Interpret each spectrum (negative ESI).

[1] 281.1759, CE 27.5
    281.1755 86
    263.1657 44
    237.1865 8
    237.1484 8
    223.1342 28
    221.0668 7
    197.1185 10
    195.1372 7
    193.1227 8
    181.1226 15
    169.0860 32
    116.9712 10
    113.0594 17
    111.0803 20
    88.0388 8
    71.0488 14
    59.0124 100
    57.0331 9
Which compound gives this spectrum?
Ion formula C16H25O4-; adduct and structure open.

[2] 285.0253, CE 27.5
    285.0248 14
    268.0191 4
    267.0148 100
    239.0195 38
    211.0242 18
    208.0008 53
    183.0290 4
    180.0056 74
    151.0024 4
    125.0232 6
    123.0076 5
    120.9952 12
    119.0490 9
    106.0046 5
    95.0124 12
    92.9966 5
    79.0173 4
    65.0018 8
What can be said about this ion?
Tentative composition C11H9O9-.

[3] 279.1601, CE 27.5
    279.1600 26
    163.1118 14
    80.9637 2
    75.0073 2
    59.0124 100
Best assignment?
Ion formula C16H23O4-; adduct and structure open.

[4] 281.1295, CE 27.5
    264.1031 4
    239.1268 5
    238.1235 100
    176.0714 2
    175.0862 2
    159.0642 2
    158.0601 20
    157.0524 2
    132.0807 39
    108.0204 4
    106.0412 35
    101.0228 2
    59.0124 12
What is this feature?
Tentative composition C17H17N2O2-.

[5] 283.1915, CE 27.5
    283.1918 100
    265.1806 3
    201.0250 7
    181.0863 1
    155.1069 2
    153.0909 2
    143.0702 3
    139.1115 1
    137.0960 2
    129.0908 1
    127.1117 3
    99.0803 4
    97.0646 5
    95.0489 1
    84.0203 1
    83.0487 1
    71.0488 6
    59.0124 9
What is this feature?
Ion formula C16H27O4-; adduct and structure open.

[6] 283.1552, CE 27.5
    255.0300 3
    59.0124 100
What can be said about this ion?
Ion C15H23O5-, likely [M-H]- of C15H24O5; structure open.

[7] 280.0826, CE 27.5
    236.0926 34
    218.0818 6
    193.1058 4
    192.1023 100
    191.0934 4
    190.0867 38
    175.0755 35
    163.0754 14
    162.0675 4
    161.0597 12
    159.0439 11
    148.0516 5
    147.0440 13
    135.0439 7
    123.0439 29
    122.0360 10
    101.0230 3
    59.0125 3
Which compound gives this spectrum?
Ion C13H14NO6-, likely [M-H]- of C13H15NO6; structure open.

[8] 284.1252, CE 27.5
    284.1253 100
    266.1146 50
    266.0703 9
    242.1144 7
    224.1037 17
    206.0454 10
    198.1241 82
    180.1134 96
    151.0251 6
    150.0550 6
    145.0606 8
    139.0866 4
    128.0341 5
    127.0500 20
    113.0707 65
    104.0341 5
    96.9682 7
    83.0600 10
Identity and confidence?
Neutral losses: H2O to 266.1146, C2H4O2 to 224.1037. Formula: undetermined. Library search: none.

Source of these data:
Study organism: Marchantia polymorpha
Mass spectrometer: Q Exactive
Dataset: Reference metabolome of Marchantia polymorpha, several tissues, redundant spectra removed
